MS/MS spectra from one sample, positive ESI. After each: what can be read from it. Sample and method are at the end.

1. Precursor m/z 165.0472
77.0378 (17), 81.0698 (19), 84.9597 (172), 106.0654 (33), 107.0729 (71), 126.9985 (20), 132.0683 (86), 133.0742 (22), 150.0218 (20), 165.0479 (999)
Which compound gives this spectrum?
Ion C8H9N2S+, likely [M+H]+ of C8H8N2S; structure open. RT = 8.8 min

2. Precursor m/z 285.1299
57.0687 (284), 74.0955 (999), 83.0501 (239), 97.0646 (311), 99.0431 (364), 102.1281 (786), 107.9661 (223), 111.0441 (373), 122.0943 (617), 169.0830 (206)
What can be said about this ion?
Small ions: 83.0501 C5H7O+, 74.0955 C4H12N+, 57.0687 C4H9+. RT = 9.9 min

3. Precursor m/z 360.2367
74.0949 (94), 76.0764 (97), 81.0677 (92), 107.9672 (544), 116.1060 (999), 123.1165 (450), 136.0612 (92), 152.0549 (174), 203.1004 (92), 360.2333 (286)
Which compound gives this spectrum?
Small ions: 123.1165 C9H15+, 76.0764 C3H10NO+. RT = 5.5 min

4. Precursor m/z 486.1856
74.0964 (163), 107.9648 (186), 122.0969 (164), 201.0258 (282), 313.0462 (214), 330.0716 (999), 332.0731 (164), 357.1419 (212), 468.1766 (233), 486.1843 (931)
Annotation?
Mass differences fit H2O to 468.1766, C5H7NO3 to 357.1419. Small ions: 122.0969 C8H12N+, 74.0964 C4H12N+. RT = 9.3 min

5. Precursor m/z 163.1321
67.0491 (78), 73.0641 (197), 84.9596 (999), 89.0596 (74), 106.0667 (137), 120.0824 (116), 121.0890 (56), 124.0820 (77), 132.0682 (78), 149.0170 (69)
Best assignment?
Small ions: 89.0596 C4H9O2+. RT = 9.1 min

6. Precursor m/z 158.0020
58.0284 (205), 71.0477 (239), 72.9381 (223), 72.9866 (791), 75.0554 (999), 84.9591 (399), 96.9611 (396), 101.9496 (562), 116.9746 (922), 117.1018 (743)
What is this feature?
Small ions: 58.0284 C2H4NO+. RT = 8.6 min

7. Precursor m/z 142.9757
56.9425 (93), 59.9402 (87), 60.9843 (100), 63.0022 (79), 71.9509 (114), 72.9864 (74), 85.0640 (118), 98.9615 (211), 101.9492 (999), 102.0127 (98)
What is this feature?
Likely inorganic or metal-containing ion. Estimated probability 0.80. RT = 6.5 min

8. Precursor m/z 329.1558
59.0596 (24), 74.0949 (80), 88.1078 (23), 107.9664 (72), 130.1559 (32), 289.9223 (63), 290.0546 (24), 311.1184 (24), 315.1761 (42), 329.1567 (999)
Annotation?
Small ions: 59.0596 C2H7N2+. RT = 9.0 min

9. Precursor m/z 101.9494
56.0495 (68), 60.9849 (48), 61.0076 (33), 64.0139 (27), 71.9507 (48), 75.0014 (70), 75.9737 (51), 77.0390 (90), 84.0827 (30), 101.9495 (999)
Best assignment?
Unknown. RT = 5.6 min

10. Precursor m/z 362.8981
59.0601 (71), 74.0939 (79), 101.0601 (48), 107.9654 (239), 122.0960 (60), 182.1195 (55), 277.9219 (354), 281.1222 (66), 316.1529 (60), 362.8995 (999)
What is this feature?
Small ions: 122.0960 C8H12N+, 59.0601 C2H7N2+. RT = 9.9 min

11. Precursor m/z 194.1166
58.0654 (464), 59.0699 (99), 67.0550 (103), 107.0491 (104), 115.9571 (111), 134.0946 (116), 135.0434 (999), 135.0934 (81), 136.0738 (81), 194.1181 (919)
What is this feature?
Ion C11H16NO2+, likely [M+H]+ of C11H15NO2; structure open. Estimated probability 0.84. RT = 5.1 min.
Annotated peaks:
- 58.0654: C3H8N+ loss of C8H8O2
- 67.0550: C5H7+ loss of C6H9NO2
- 107.0491: C7H7O+ loss of C4H9NO
- 135.0434: C8H7O2+ loss of C3H9N
- 194.1181: precursor

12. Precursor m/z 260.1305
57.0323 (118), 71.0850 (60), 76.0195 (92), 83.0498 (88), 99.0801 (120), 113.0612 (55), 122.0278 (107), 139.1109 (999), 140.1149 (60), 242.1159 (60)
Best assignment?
Ion C12H22NO3S+, likely [M+H]+ of C12H21NO3S; structure open. Estimated probability 0.71. RT = 8.7 min.
Annotated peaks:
- 57.0323: C3H5O+
- 71.0850: C5H11+ loss of C7H11NO3S
- 83.0498: C5H7O+ loss of C7H15NO2S
- 99.0801: C6H11O+ loss of C6H11NO2S
- 122.0278: C3H8NO2S+ loss of C9H14O
- 139.1109: C9H15O+ loss of C3H7NO2S

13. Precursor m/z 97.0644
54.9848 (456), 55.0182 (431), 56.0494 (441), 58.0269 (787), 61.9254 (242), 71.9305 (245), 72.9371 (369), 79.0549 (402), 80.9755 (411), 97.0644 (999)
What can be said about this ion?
Tentative composition C6H9O+. Much of the strong signal is not assigned to this ion. RT = 8.5 min

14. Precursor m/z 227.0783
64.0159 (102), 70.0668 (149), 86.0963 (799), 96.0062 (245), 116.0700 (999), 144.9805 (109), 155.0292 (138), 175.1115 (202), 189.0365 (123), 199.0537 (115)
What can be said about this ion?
The ion is C11H12N2NaO2+. This ion alone may not settle the call. RT = 5.2 min

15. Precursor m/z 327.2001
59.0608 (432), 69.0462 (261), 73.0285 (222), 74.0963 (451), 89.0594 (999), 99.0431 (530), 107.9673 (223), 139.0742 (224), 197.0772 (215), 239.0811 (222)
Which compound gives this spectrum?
Small ions: 89.0594 C4H9O2+, 74.0963 C4H12N+, 73.0285 C3H5O2+, 59.0608 C2H7N2+. Commonly read as 89.0594 (polyethylene glycol unit), though other structures fit. RT = 7.0 min

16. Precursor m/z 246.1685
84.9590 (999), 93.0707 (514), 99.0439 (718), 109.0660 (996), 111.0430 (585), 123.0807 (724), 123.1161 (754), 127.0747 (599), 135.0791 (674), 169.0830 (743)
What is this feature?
No confident match or formula. RT = 9.1 min

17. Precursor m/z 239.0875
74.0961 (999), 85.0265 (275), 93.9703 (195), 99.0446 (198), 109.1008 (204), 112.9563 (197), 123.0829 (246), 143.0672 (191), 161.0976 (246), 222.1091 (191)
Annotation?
Small ions: 109.1008 C8H13+. RT = 8.2 min

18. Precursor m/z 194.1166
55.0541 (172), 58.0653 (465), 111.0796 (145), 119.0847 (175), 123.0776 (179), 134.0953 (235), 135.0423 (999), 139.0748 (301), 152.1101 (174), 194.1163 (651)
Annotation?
Ion C11H16NO2+, likely [M+H]+ of C11H15NO2; structure open. Estimated probability 0.84. RT = 9.4 min.
Annotated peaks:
- 55.0541: C4H7+ loss of C7H9NO2
- 58.0653: C3H8N+ loss of C8H8O2
- 111.0796: C7H11O+ loss of C4H5NO
- 119.0847: C9H11+ loss of C2H5NO2
- 134.0953: C9H12N+ loss of C2H4O2
- 139.0748: C8H11O2+ loss of C3H5N
- 194.1163: precursor

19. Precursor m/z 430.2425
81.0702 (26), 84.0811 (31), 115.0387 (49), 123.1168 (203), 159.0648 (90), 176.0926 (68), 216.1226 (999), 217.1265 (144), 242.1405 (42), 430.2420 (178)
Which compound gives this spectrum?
[M+H]+ of C21H35NO8, probably COC(=O)CCC(=O)OCCN1C(C)(C)CC(OC(=O)CCC(=O)OC)CC1(C)C. Likely class: Carboxylic acids and derivatives. Estimated probability 0.78. RT = 7.3 min.
Annotated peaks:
- 115.0387: C5H7O3+
- 123.1168: C9H15+
- 159.0648: C7H11O4+
- 176.0926: C7H14NO4+
- 216.1226: C10H18NO4+
- 430.2420: precursor
Structure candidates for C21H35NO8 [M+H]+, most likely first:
- COC(=O)CCC(=O)OCCN1C(C)(C)CC(OC(=O)CCC(=O)OC)CC1(C)C: 0.78
- none of these: 0.22

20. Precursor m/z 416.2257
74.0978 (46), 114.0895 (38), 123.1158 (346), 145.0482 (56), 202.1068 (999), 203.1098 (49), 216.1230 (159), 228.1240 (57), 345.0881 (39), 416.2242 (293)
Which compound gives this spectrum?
Ion C20H34NO8+, likely [M+H]+ of C20H33NO8; structure open. Estimated probability 0.89. RT = 6.4 min.
Annotated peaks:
- 123.1158: C9H15+
- 145.0482: C6H9O4+
- 202.1068: C9H16NO4+
- 216.1230: C10H18NO4+
- 228.1240: C11H18NO4+ loss of C9H16O4
- 416.2242: precursor
Structure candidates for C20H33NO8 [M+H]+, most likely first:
- COC(=O)CCC(=O)OC1CC(C)(C)N(CCOC(=O)CCC(=O)O)C(C)(C)C1 (in silico): 0.21
- none of these: 0.79

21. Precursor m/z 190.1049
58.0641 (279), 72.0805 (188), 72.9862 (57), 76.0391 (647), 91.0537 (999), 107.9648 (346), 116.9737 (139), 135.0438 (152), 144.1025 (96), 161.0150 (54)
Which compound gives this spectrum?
Mass differences fit C5H8O4 to 58.0641. Small ions: 58.0641 C3H8N+. RT = 7.0 min

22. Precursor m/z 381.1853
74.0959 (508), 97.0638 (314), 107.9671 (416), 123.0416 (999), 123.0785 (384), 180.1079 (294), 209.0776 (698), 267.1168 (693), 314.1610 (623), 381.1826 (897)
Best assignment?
Small ions: 74.0959 C4H12N+. RT = 9.9 min

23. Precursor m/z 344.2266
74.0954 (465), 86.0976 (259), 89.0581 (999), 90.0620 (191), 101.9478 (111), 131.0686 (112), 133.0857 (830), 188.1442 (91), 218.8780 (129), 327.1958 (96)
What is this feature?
Small ions: 74.0954 C4H12N+. RT = 7.0 min

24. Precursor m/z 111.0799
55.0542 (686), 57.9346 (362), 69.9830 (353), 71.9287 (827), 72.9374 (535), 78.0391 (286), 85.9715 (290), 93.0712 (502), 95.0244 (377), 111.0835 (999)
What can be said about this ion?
Small ions: 55.0542 C4H7+. RT = 7.8 min

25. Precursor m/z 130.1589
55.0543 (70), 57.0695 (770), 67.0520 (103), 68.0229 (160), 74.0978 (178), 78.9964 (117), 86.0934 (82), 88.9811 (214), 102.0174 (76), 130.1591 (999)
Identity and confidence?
The ion is C8H20N+. RT = 5.4 min

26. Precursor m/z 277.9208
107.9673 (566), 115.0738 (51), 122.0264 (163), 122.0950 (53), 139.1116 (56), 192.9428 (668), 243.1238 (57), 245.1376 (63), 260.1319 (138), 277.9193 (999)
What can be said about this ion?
Not annotated. RT = 8.6 min

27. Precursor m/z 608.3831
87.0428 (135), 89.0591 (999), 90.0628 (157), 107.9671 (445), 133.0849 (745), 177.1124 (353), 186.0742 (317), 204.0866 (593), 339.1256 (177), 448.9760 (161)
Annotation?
Tentative composition C26H58NO14+. Estimated probability 0.83. RT = 9.4 min.
Annotated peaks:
- 87.0428: C4H7O2+
- 89.0591: C4H9O2+
- 133.0849: C6H13O3+
- 177.1124: C8H17O4+
- 204.0866: C8H14NO5+

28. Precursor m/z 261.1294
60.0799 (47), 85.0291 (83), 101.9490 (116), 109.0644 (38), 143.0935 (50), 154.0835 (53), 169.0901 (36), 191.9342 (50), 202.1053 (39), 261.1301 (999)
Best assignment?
Small ions: 85.0291 C4H5O2+, 60.0799 C3H10N+. Commonly read as 85.0291 (the acylcarnitine marker), though other structures fit. RT = 5.2 min

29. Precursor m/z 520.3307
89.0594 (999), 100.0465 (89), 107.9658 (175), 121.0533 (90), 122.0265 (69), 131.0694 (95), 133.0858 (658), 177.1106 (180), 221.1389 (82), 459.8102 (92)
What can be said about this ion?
[M+NH4]+ of C22H46O12, probably undecaethylene glycol, OCCOCCOCCOCCOCCOCCOCCOCCOCCOCCOCCO. Estimated probability 0.88. RT = 8.7 min.
Annotated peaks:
- 89.0594: C4H9O2+
- 131.0694: C6H11O3+
- 133.0858: C6H13O3+
- 221.1389: C10H21O5+
Structure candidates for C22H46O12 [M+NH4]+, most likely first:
- undecaethylene glycol, OCCOCCOCCOCCOCCOCCOCCOCCOCCOCCOCCO: 0.88
- none of these: 0.12

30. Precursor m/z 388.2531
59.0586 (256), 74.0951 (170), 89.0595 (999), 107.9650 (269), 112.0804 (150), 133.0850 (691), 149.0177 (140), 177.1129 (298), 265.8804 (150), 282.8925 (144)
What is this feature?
[M+NH4]+ of C16H34O9, probably Octaethylene glycol, OCCOCCOCCOCCOCCOCCOCCOCCO. Estimated probability 0.83. RT = 7.5 min.
Annotated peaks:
- 89.0595: C4H9O2+
- 133.0850: C6H13O3+
- 177.1129: C8H17O4+
Structure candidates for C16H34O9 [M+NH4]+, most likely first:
- Octaethylene glycol, OCCOCCOCCOCCOCCOCCOCCOCCO: 0.83
- none of these: 0.17

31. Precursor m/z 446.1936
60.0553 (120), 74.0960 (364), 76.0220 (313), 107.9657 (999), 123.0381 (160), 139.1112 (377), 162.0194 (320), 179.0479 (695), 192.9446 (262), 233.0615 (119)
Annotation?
Small ions: 74.0960 C4H12N+. RT = 9.3 min

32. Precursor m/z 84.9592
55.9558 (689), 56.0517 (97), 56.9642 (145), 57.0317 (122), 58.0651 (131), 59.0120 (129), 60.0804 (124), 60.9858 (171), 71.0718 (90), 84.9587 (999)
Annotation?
Likely inorganic or metal-containing ion. Estimated probability 0.80. RT = 6.1 min

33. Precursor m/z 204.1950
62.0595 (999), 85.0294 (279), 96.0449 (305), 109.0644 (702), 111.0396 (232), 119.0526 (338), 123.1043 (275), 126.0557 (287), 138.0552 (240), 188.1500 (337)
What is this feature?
Ion C11H26NO2+, likely [M+H]+ of C11H25NO2; structure open. Much of the strong signal is not assigned to this ion. RT = 7.0 min

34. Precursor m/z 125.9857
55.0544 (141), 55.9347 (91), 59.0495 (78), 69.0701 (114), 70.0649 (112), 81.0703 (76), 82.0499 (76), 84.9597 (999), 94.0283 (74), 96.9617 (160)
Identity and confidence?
Unassigned. RT = 8.4 min

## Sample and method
Study organism: Homo sapiens
Acquired on: 6545 Q-TOF LC/MS
Data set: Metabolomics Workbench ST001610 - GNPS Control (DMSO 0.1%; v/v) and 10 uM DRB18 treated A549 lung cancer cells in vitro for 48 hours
